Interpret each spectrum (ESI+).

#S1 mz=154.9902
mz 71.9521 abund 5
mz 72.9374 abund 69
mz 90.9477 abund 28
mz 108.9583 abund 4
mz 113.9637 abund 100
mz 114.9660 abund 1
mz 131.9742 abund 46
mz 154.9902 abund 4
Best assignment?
Reads as inorganic or metal-containing ion. It comes off at 5.1 min.

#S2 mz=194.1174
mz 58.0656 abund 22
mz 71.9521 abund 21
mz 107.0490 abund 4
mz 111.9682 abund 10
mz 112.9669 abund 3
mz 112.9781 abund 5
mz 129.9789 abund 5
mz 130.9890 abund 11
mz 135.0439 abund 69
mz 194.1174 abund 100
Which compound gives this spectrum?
Ion C11H16NO2+, likely [M]+ of C11H16NO2; structure open. It comes off at 5.2 min.
Peak formulas, by exact mass: m/z 58.0656 C3H8N+ loss of C8H8O2 | m/z 107.0490 C7H7O+ loss of C4H9NO | m/z 135.0439 C8H7O2+ loss of C3H9N | m/z 194.1174 C11H16NO2+ precursor
Candidates for C11H16NO2 [M]+, with the chance of each: (4-carboxyphenyl)methyl-trimethylazanium, C[N+](C)(C)Cc1ccc(C(=O)O)cc1 (48%) | (3-carboxyphenyl)methyl-trimethylazanium, C[N+](C)(C)Cc1cccc(C(=O)O)c1 (3%) | something else (49%)

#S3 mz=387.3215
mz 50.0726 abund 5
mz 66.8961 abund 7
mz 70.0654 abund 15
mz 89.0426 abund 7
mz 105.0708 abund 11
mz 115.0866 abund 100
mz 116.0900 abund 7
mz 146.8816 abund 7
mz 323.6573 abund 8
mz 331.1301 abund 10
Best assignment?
Tentatively 3-hydroxyhexadecanoyl ornithine, CCCCCCCCCCCCCC(O)CC(=O)NC(CCCN)C(=O)O or a related isomer (C21H42N2O4, [M+H]+). This scan alone may not settle the call. It comes off at 5.5 min.
Peak formulas, by exact mass: m/z 70.0654 C4H8N+ | m/z 105.0708 C8H9+ | m/z 115.0866 C5H11N2O+

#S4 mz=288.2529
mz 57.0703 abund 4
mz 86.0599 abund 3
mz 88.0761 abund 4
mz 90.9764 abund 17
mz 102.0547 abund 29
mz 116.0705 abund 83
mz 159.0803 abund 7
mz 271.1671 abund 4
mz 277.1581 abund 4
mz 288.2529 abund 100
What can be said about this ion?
Likely 2-(dodecylamino)-3-hydroxybutanoic acid, CCCCCCCCCCCCNC(C(=O)O)C(C)O or a close isomer (C16H33NO3, [M+H]+). Class: Carboxylic acids and derivatives. It comes off at 5.2 min.
Peak formulas, by exact mass: m/z 57.0703 C4H9+ | m/z 86.0599 C4H8NO+ | m/z 88.0761 C4H10NO+ | m/z 102.0547 C4H8NO2+ loss of C12H26O | m/z 116.0705 C5H10NO2+ loss of C11H24O | m/z 288.2529 C16H34NO3+ precursor
Candidates for C16H33NO3 [M+H]+, with the chance of each: 2-(dodecylamino)-3-hydroxybutanoic acid, CCCCCCCCCCCCNC(C(=O)O)C(C)O (35%) | 3-[2-hydroxydodecyl(methyl)amino]propanoic acid, CCCCCCCCCCC(O)CN(C)CCC(=O)O (6%) | something else (59%)

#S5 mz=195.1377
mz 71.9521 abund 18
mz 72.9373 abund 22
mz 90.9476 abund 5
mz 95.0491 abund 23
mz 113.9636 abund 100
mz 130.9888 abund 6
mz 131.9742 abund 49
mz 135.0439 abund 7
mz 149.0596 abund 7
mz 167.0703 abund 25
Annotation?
The ion is C12H19O2+. This scan alone may not settle the call. Much of the strong signal is not assigned to this ion. It comes off at 5.5 min.

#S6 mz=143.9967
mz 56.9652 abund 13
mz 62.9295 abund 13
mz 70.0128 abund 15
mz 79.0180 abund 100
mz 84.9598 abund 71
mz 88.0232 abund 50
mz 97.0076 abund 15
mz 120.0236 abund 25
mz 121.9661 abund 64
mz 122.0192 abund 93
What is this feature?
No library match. Formula: undetermined. By mass alone: 79.0180 C5H3O+. It comes off at 5.1 min.

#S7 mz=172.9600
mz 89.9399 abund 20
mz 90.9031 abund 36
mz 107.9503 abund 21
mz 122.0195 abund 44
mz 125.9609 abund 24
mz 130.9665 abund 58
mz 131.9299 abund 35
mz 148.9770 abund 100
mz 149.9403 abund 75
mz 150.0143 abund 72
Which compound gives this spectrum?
Reads as inorganic or metal-containing ion. It comes off at 5.3 min.

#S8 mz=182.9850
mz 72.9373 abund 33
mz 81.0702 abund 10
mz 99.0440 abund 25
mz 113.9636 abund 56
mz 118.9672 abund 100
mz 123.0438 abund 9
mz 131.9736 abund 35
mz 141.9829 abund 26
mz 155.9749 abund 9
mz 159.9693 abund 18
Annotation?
Reads as inorganic or metal-containing ion. It comes off at 5.1 min.

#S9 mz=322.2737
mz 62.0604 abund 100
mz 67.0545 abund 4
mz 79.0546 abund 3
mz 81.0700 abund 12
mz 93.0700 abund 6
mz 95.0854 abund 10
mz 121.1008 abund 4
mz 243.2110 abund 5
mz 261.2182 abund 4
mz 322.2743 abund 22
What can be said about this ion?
Tentatively the lipid NAE 18:3 (C20H35NO2, [M+H]+). It comes off at 5.5 min.
Peak formulas, by exact mass: m/z 62.0604 C2H8NO+ | m/z 81.0700 C6H9+ | m/z 93.0700 C7H9+ | m/z 95.0854 C7H11+ | m/z 243.2110 C18H27+ loss of C2H9NO2 | m/z 322.2743 C20H36NO2+ precursor

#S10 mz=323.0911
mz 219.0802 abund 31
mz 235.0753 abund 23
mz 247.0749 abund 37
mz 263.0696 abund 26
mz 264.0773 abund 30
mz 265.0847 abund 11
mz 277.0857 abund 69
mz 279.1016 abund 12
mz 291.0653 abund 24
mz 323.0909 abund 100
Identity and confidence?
Ion C19H15O5+, likely [M+H]+ of C19H14O5; structure open. It comes off at 5.5 min.
Peak formulas, by exact mass: m/z 219.0802 C16H11O+ loss of C3H4O4 | m/z 235.0753 C16H11O2+ loss of C3H4O3 | m/z 247.0749 C17H11O2+ loss of C2H4O3 | m/z 263.0696 C17H11O3+ loss of C2H4O2 | m/z 264.0773 C17H12O3+• | m/z 265.0847 C17H13O3+ loss of C2H2O2 | m/z 277.0857 C18H13O3+ loss of CH2O2 | m/z 279.1016 C18H15O3+ loss of CO2 | m/z 291.0653 C18H11O4+ loss of CH4O | m/z 323.0909 C19H15O5+ precursor

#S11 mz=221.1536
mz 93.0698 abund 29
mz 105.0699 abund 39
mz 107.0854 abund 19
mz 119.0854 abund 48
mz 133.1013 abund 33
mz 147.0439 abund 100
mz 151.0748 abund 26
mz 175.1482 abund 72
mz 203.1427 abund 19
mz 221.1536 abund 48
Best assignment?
The ion is C14H21O2+. It comes off at 5.0 min.
Peak formulas, by exact mass: m/z 93.0698 C7H9+ loss of C7H12O2 | m/z 105.0699 C8H9+ loss of C6H12O2 | m/z 107.0854 C8H11+ loss of C6H10O2 | m/z 119.0854 C9H11+ loss of C5H10O2 | m/z 133.1013 C10H13+ loss of C4H8O2 | m/z 151.0748 C9H11O2+ loss of C5H10 | m/z 175.1482 C13H19+ loss of CH2O2 | m/z 203.1427 C14H19O+ loss of H2O | m/z 221.1536 C14H21O2+ precursor

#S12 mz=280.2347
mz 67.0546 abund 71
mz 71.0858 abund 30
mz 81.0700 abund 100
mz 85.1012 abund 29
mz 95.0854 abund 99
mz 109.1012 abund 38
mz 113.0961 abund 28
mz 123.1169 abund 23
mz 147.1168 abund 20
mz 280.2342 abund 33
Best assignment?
Tentative composition C18H31O2+. The selected precursor is its M+1 isotope peak. It comes off at 5.5 min.

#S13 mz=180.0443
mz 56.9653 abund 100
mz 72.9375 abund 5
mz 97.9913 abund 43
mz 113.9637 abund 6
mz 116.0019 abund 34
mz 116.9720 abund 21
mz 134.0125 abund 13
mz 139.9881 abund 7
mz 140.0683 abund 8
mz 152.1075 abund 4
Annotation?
Reads as calcium adduct ion (CaC6H10N3O+). It comes off at 5.0 min.

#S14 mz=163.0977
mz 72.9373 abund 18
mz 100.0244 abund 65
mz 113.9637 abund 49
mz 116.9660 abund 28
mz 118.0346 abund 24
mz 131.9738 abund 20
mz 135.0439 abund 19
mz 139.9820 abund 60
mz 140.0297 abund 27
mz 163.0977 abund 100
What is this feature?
Tentative composition C8H11N4+. The call may need more than this one scan. Much of the strong signal is not assigned to this ion. It comes off at 5.3 min.

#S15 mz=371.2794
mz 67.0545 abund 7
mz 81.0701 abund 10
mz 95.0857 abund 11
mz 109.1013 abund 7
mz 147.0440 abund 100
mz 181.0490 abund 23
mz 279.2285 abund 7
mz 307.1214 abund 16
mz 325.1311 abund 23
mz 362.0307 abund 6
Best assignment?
The ion is C21H39O5+. This scan alone may not settle the call. It comes off at 5.1 min.
Peak formulas, by exact mass: m/z 67.0545 C5H7+ | m/z 81.0701 C6H9+ | m/z 95.0857 C7H11+ | m/z 109.1013 C8H13+ | m/z 147.0440 C9H7O2+

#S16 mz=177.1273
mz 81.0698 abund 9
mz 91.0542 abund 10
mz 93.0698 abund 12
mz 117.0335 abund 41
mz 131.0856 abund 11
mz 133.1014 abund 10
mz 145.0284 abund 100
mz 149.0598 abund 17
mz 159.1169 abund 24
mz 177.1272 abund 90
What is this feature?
The ion is C12H17O+. It comes off at 4.9 min.

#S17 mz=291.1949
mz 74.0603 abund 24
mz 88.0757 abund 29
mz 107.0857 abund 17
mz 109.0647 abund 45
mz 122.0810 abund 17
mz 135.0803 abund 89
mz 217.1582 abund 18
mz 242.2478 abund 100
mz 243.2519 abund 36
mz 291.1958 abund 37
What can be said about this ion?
Tentative composition C18H27O3+. It comes off at 5.1 min.
Peak formulas, by exact mass: m/z 107.0857 C8H11+ loss of C10H16O3 | m/z 109.0647 C7H9O+ loss of C11H18O2 | m/z 135.0803 C9H11O+ loss of C9H16O2 | m/z 217.1582 C15H21O+ loss of C3H6O2 | m/z 291.1958 C18H27O3+ precursor

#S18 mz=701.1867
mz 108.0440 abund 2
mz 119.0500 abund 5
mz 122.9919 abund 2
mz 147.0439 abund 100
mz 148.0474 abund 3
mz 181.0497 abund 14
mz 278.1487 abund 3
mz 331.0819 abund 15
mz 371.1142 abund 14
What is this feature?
Tentative composition C37H33O14+. This scan alone may not settle the call. It comes off at 5.3 min.
Peak formulas, by exact mass: m/z 119.0500 C8H7O+ | m/z 147.0439 C9H7O2+ | m/z 181.0497 C9H9O4+ | m/z 331.0819 C17H15O7+

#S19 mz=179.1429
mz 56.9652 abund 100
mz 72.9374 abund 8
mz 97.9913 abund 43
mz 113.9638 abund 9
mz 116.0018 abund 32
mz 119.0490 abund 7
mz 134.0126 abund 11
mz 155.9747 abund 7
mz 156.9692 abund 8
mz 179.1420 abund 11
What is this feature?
The ion is C12H19O+. This scan alone may not settle the call. Much of the strong signal is not assigned to this ion. It comes off at 5.4 min.

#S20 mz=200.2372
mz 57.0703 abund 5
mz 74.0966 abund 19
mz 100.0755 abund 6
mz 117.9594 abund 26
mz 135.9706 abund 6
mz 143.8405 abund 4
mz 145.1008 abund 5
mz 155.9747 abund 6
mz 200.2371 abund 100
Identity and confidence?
Tentative composition C13H30N+. It comes off at 5.2 min.

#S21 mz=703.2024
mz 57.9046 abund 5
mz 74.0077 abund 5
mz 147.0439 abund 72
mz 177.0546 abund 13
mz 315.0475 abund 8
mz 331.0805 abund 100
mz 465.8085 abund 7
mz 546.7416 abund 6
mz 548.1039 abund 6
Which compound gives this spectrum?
Tentative composition C37H35O14+. It comes off at 4.9 min.
Peak formulas, by exact mass: m/z 147.0439 C9H7O2+ | m/z 177.0546 C10H9O3+ | m/z 331.0805 C17H15O7+

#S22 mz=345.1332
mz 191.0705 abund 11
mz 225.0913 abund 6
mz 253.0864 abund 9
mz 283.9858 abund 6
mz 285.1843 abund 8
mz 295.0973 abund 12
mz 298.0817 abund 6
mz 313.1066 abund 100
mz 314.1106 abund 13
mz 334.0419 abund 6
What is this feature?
Ion C19H21O6+, likely [M+H]+ of C19H20O6; structure open. This scan alone may not settle the call. It comes off at 4.9 min.
Peak formulas, by exact mass: m/z 191.0705 C11H11O3+ loss of C8H10O3 | m/z 225.0913 C15H13O2+ loss of C4H8O4 | m/z 253.0864 C16H13O3+ loss of C3H8O3 | m/z 295.0973 C18H15O4+ loss of CH6O2 | m/z 313.1066 C18H17O5+ loss of CH4O

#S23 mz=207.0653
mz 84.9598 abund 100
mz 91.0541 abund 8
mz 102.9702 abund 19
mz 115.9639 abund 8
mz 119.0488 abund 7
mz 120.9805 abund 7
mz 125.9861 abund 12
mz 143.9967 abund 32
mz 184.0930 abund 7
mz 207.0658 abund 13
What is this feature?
Tentative composition C11H11O4+. Much of the strong signal is not assigned to this ion. It comes off at 5.2 min.

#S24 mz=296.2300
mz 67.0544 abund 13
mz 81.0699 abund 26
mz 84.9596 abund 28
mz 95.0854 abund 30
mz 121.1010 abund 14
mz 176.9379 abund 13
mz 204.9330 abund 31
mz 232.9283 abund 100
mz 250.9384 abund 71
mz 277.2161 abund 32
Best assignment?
The ion is C18H31O3+. The selected precursor is its M+1 isotope peak. It comes off at 5.3 min.

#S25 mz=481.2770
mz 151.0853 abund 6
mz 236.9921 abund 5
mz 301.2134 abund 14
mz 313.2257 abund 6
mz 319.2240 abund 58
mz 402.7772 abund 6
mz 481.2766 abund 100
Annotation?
Ion C24H42NaO8+, likely [M+Na]+ of C24H42O8; structure open. This scan alone may not settle the call. It comes off at 5.3 min.
Peak formulas, by exact mass: m/z 301.2134 C18H30NaO2+ loss of C6H12O6 | m/z 319.2240 C18H32NaO3+ loss of C6H10O5 | m/z 481.2766 C24H42NaO8+ precursor

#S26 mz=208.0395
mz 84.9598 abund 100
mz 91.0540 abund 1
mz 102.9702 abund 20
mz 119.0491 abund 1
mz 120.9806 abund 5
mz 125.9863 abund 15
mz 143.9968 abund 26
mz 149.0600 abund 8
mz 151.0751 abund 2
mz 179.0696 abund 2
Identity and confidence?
Reads as calcium adduct ion (CaC7H10N3O2+). It comes off at 5.1 min.

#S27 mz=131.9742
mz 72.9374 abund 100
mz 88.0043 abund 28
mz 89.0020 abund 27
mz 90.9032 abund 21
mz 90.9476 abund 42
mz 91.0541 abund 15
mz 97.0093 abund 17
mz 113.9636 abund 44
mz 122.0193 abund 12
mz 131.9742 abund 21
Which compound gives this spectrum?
Reads as iron adduct ion (FeC2H6NO2+). It comes off at 5.2 min.

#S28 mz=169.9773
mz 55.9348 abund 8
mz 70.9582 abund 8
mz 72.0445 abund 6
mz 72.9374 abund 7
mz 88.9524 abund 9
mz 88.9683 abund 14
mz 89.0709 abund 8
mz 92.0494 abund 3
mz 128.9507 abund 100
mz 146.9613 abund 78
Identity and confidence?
Reads as inorganic or metal-containing ion. It comes off at 5.1 min.

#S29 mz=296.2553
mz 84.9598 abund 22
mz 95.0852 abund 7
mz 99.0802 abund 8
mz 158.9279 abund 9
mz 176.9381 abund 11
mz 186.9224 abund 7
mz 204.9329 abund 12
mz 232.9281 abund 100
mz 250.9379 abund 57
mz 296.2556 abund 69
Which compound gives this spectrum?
Reads as inorganic or metal-containing ion. It comes off at 5.0 min.

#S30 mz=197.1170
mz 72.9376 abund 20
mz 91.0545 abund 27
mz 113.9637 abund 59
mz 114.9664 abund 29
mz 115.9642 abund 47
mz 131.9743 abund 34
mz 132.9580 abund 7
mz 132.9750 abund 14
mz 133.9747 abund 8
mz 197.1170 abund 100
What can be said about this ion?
The ion is C11H17O3+. This scan alone may not settle the call. Much of the strong signal is not assigned to this ion. It comes off at 5.1 min.

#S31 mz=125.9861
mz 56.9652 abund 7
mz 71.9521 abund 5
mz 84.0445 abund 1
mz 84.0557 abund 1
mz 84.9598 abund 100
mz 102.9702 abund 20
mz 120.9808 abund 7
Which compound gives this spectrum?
Reads as calcium adduct ion (CaC3H4NO2+). It comes off at 5.1 min.

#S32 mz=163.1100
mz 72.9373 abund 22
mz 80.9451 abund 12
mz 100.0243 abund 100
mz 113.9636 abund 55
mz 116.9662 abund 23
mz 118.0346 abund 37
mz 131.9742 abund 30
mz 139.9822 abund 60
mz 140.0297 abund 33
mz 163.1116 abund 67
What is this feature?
Tentative composition C9H16NaO+. Another ion of the same compound would help confirm this. Much of the strong signal is not assigned to this ion. It comes off at 5.4 min.

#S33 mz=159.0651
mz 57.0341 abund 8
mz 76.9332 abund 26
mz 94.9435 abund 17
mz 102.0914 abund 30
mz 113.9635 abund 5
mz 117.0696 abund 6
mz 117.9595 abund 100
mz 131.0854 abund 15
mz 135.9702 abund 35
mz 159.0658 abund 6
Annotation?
Reads as inorganic or metal-containing ion. This scan alone may not settle the call. It comes off at 5.2 min.

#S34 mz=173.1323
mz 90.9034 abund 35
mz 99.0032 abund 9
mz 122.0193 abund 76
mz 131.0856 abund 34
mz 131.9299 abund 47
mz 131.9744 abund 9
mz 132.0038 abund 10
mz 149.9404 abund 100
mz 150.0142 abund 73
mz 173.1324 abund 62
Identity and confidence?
Tentative composition C13H17+. Much of the strong signal is not assigned to this ion. It comes off at 5.3 min.

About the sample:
Source given for the study: C57BL/6N
Mass spectrometer: Q Exactive
Study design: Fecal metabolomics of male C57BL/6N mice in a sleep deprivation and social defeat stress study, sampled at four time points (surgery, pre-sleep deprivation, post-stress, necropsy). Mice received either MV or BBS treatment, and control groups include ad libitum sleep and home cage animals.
Extract: methanol-water (1:1)
Method: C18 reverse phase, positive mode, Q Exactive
Material: rodent bedding
Time: necropsy
Latitude and longitude as deposited: 42.06 N, 87.67 W
Dataset: ONR Primary - Stool
Tags: sleep, GNPS, ONR, Stool, Metabolomics
Accession: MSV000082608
